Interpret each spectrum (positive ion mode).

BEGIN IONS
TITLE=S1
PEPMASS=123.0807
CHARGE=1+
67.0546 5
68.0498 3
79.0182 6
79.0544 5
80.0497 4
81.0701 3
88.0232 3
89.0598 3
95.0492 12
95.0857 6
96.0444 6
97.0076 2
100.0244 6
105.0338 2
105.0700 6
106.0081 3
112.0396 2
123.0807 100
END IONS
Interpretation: Likely formula C8H10O ([M+H]+, ion C8H11O+). Retention time: 0.9 min.

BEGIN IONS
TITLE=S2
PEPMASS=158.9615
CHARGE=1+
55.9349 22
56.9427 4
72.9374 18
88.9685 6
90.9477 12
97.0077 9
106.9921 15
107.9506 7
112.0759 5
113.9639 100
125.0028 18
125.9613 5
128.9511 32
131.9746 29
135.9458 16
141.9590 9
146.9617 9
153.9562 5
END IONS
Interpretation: Likely inorganic or metal-containing ion. Retention time: 0.9 min.

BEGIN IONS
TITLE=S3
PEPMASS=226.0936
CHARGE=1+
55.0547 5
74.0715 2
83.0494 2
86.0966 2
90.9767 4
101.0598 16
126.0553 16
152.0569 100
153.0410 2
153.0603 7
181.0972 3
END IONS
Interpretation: [M+H]+ of C8H11N5O3; best candidate, uncertain: Acyclovir, Nc1nc(O)c2ncn(COCCO)c2n1. Retention time: 0.9 min.
Structure candidates for C8H11N5O3 [M+H]+, most likely first: 0.69 Acyclovir, Nc1nc(O)c2ncn(COCCO)c2n1; 0.10 2-amino-7-(2-hydroxyethoxymethyl)-1H-purin-6-one, Nc1nc2ncn(COCCO)c2c(=O)[nH]1; 0.03 2-amino-1-(2-hydroxyethoxymethyl)-7H-purin-6-one, Nc1nc2nc[nH]c2c(=O)n1COCCO; 0.18 none of these
Annotated peaks: 152.0569 = C5H6N5O+ (loss of C3H6O2); 126.0553 = C6H8NO2+; 101.0598 = C5H9O2+; 55.0547 = C4H7+

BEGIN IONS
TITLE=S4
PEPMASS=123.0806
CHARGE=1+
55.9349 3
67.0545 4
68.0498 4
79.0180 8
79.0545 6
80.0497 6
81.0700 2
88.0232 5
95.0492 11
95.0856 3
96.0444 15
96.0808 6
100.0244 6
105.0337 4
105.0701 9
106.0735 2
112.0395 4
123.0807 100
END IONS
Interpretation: Likely formula C8H10O ([M+H]+, ion C8H11O+). Retention time: 0.7 min.

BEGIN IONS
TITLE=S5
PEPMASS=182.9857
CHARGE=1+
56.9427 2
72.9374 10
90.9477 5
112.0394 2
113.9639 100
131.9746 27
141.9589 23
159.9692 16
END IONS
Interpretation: Likely inorganic or metal-containing ion. Retention time: 0.7 min.

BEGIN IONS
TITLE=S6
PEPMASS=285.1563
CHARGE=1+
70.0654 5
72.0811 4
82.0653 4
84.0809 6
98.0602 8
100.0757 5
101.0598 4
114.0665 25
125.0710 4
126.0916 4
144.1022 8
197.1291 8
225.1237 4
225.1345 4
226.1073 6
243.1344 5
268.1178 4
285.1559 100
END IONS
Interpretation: Ion formula probably C12H21N4O4+. This ion alone may not settle the call. Retention time: 0.9 min.
Annotated peaks: 285.1559 = C12H21N4O4+ (precursor); 243.1344 = C11H19N2O4+ (loss of CH2N2); 226.1073 = C11H16NO4+ (loss of CH5N3); 225.1345 = C10H17N4O2+ (loss of C2H4O2); 225.1237 = C11H17N2O3+ (loss of CH4N2O); 197.1291 = C10H17N2O2+ (loss of C2H4N2O2); 144.1022 = C7H14NO2+; 126.0916 = C7H12NO+; 125.0710 = C6H9N2O+; 114.0665 = C4H8N3O+; 101.0598 = C5H9O2+; 100.0757 = C5H10NO+; 98.0602 = C5H8NO+; 84.0809 = C5H10N+; 82.0653 = C5H8N+; 72.0811 = C4H10N+; 70.0654 = C4H8N+

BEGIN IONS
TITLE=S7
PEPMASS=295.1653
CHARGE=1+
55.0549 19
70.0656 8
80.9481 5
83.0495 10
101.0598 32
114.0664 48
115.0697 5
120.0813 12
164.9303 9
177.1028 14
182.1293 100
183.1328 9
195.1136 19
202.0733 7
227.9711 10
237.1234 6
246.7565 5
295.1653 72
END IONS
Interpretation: Composition C15H23N2O4+; not identified further. This scan alone may not settle the call. Retention time: 0.9 min.

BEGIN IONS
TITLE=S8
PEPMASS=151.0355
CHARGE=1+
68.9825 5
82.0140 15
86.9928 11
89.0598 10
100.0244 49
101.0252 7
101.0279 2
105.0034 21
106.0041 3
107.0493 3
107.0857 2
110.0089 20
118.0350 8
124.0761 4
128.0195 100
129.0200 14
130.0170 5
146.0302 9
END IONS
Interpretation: Probably not a sample metabolite as such: magnesium adduct ion, MgC5H7N2O2+. Retention time: 0.9 min.

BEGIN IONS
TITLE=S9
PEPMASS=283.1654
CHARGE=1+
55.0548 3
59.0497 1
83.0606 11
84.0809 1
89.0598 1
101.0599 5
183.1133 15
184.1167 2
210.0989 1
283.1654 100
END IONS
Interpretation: Ion formula probably C14H23N2O4+. Retention time: 1.0 min.
Structure candidates for C14H23N2O4 [M]+, most likely first: 0.16 Cc1n(CCCCC(=O)O)cc[n+]1CCCCC(=O)O (in silico); 0.84 none of these
Annotated peaks: 283.1654 = C14H23N2O4+ (precursor); 183.1133 = C9H15N2O2+; 101.0599 = C5H9O2+; 84.0809 = C5H10N+; 83.0606 = C4H7N2+; 55.0548 = C4H7+

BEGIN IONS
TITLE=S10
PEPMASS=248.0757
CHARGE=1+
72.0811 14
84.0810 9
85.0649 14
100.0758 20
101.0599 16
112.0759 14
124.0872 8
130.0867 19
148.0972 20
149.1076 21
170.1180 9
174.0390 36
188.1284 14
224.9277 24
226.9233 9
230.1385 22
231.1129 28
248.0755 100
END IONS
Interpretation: Ion formula probably C8H11N5NaO3+. This scan alone may not settle the call. Retention time: 0.9 min.

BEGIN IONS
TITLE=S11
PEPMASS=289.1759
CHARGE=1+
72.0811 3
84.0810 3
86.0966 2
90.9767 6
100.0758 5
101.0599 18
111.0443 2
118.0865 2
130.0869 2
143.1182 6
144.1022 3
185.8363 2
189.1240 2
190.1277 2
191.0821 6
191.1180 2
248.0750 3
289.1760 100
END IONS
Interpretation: Ion formula probably C13H25N2O5+. Retention time: 0.9 min.
Annotated peaks: 289.1760 = C13H25N2O5+ (precursor); 191.1180 = C11H15N2O+ (loss of C2H10O4); 191.0821 = C10H11N2O2+ (loss of C3H14O3); 189.1240 = C8H17N2O3+; 144.1022 = C7H14NO2+; 143.1182 = C7H15N2O+; 130.0869 = C6H12NO2+; 118.0865 = C5H12NO2+; 111.0443 = C6H7O2+; 101.0599 = C5H9O2+; 100.0758 = C5H10NO+; 86.0966 = C5H12N+; 84.0810 = C5H10N+; 72.0811 = C4H10N+

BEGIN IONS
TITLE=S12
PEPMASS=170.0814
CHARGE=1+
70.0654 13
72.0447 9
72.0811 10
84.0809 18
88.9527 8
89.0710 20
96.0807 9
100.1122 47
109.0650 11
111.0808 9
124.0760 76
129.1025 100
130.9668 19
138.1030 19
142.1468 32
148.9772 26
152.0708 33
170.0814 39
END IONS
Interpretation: Composition C8H12NO3+; not identified further. Much of the strong signal is not assigned to this ion. Retention time: 0.6 min.

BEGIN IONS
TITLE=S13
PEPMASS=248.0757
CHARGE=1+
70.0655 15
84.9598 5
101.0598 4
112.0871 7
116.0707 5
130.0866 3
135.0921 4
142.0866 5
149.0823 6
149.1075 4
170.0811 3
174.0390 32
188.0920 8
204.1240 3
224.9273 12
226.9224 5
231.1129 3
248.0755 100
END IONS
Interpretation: [M+Na]+ of C8H11N5O3; best candidate, uncertain: Acyclovir, Nc1nc(O)c2ncn(COCCO)c2n1. Retention time: 0.7 min.
Structure candidates for C8H11N5O3 [M+Na]+, most likely first: 0.58 Acyclovir, Nc1nc(O)c2ncn(COCCO)c2n1; 0.03 2-amino-7-(2-hydroxyethoxymethyl)-1H-purin-6-one, Nc1nc2ncn(COCCO)c2c(=O)[nH]1; 0.39 none of these
Annotated peaks: 248.0755 = C8H11N5NaO3+ (precursor); 174.0390 = C5H5N5NaO+ (loss of C3H6O2); 170.0811 = C6H10N4O2+•; 149.0823 = C7H9N4+ (loss of CH2NNaO3); 116.0707 = C5H10NO2+; 112.0871 = C5H10N3+; 101.0598 = C5H9O2+; 70.0655 = C4H8N+

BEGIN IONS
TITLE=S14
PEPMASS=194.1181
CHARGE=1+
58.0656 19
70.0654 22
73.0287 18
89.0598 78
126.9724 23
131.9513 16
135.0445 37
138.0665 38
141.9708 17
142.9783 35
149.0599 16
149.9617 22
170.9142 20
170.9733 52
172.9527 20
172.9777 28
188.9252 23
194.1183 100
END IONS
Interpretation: Composition C11H16NO2+; not identified further. This scan alone may not settle the call. Retention time: 1.0 min.

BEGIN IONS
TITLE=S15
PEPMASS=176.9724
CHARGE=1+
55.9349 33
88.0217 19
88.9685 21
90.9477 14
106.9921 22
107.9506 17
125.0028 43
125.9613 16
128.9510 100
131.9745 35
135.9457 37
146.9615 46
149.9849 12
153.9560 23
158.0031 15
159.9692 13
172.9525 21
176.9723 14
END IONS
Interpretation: Likely inorganic or metal-containing ion. Retention time: 0.9 min.

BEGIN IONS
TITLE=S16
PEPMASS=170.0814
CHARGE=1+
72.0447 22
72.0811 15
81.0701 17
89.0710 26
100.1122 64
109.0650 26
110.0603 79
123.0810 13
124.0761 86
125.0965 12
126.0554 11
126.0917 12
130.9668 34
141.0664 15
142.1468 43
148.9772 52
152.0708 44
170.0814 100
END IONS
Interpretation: Likely formula C8H11NO3 ([M+H]+, ion C8H12NO3+). Retention time: 0.8 min.
Annotated peaks: 170.0814 = C8H12NO3+ (precursor); 152.0708 = C8H10NO2+ (loss of H2O); 126.0917 = C7H12NO+ (loss of CO2); 126.0554 = C6H8NO2+ (loss of C2H4O); 124.0761 = C7H10NO+ (loss of CH2O2); 110.0603 = C6H8NO+ (loss of C2H4O2); 109.0650 = C7H9O+ (loss of CH3NO2); 81.0701 = C6H9+ (loss of C2H3NO3); 72.0811 = C4H10N+ (loss of C4H2O3); 72.0447 = C3H6NO+ (loss of C5H6O2)

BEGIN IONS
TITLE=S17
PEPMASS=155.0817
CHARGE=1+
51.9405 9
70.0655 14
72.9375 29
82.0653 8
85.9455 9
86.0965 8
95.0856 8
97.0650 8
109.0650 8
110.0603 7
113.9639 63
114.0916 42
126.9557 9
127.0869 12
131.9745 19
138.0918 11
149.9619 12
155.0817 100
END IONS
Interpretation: Likely formula C7H10N2O2 ([M+H]+, ion C7H11N2O2+). Much of the strong signal is not assigned to this ion. Retention time: 1.0 min.

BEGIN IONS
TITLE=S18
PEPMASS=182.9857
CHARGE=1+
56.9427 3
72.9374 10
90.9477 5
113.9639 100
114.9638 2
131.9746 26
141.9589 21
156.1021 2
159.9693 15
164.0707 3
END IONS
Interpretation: Likely inorganic or metal-containing ion. Retention time: 0.9 min.

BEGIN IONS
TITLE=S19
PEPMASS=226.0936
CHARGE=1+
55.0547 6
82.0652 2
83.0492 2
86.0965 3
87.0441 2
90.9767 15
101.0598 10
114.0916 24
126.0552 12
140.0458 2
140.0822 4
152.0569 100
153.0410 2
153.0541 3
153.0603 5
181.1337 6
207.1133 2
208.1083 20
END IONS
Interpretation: [M+H]+ of C8H11N5O3; best candidate, uncertain: Acyclovir, Nc1nc(O)c2ncn(COCCO)c2n1. Likely class: Imidazopyrimidines. Retention time: 1.1 min.
Structure candidates for C8H11N5O3 [M+H]+, most likely first: 0.66 Acyclovir, Nc1nc(O)c2ncn(COCCO)c2n1; 0.10 2-amino-7-(2-hydroxyethoxymethyl)-1H-purin-6-one, Nc1nc2ncn(COCCO)c2c(=O)[nH]1; 0.03 2-amino-1-(2-hydroxyethoxymethyl)-7H-purin-6-one, Nc1nc2nc[nH]c2c(=O)n1COCCO; 0.21 none of these
Annotated peaks: 152.0569 = C5H6N5O+ (loss of C3H6O2); 140.0822 = C6H10N3O+ (loss of C2H2N2O2); 126.0552 = C6H8NO2+; 114.0916 = C6H12NO+; 101.0598 = C5H9O2+; 55.0547 = C4H7+

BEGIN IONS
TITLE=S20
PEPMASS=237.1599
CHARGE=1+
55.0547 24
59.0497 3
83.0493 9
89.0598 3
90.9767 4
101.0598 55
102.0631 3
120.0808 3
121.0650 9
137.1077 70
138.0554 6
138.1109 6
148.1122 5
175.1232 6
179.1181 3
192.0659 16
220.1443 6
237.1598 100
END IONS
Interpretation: Ion formula probably C13H21N2O2+. Retention time: 0.7 min.
Annotated peaks: 237.1598 = C13H21N2O2+ (precursor); 179.1181 = C10H15N2O+ (loss of C3H6O); 175.1232 = C11H15N2+ (loss of C2H6O2); 148.1122 = C10H14N+ (loss of C3H7NO2); 138.0554 = C7H8NO2+ (loss of C6H13N); 137.1077 = C8H13N2+; 121.0650 = C8H9O+; 120.0808 = C8H10N+; 101.0598 = C5H9O2+; 83.0493 = C5H7O+; 59.0497 = C3H7O+; 55.0547 = C4H7+

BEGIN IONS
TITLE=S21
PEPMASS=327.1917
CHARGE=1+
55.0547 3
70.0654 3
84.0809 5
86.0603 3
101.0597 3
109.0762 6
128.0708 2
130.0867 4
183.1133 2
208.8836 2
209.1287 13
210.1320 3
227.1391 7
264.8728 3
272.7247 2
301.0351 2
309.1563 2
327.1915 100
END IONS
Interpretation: Likely formula C16H26N2O5 ([M+H]+, ion C16H27N2O5+). This scan alone may not settle the call. Retention time: 0.9 min.
Structure candidates for C16H26N2O5 [M+H]+, most likely first: 0.31 CC(C)(C)OC(=O)N1CCCC(C(=O)N2CCCC2C(=O)O)C1; 0.69 none of these
Annotated peaks: 327.1915 = C16H27N2O5+ (precursor); 309.1563 = C16H23NO5+•; 227.1391 = C11H19N2O3+; 209.1287 = C11H17N2O2+; 183.1133 = C9H15N2O2+; 130.0867 = C6H12NO2+; 128.0708 = C6H10NO2+; 109.0762 = C6H9N2+; 101.0597 = C5H9O2+; 86.0603 = C4H8NO+; 84.0809 = C5H10N+; 70.0654 = C4H8N+; 55.0547 = C4H7+

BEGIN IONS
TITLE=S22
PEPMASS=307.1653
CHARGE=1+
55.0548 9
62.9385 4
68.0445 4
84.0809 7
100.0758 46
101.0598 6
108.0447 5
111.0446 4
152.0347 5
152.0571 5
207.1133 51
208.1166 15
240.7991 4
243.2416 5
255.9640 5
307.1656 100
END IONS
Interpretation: Ion formula probably C16H23N2O4+. This ion alone may not settle the call. Retention time: 1.0 min.
Annotated peaks: 307.1656 = C16H23N2O4+ (precursor); 207.1133 = C11H15N2O2+; 152.0347 = C7H6NO3+; 111.0446 = C6H7O2+; 108.0447 = C6H6NO+; 101.0598 = C5H9O2+; 100.0758 = C5H10NO+; 84.0809 = C5H10N+; 55.0548 = C4H7+

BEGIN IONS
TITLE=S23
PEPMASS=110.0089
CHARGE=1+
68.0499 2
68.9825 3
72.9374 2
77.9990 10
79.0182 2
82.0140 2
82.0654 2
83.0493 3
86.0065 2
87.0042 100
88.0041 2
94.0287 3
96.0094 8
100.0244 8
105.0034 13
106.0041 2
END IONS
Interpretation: Probably not a sample metabolite as such: magnesium adduct ion, MgC3H4NO2+. Retention time: 0.9 min.

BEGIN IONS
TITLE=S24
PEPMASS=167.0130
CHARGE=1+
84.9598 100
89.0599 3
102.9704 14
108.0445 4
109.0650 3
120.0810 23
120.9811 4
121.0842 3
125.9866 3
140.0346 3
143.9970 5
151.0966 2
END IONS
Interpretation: Probably not a sample metabolite as such: calcium adduct ion, CaC5H7N2O2+. Retention time: 0.7 min.

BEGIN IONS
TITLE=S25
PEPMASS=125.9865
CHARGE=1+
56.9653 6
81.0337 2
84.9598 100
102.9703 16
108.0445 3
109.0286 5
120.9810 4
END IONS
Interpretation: Probably not a sample metabolite as such: calcium adduct ion, CaC3H4NO2+. Retention time: 0.8 min.
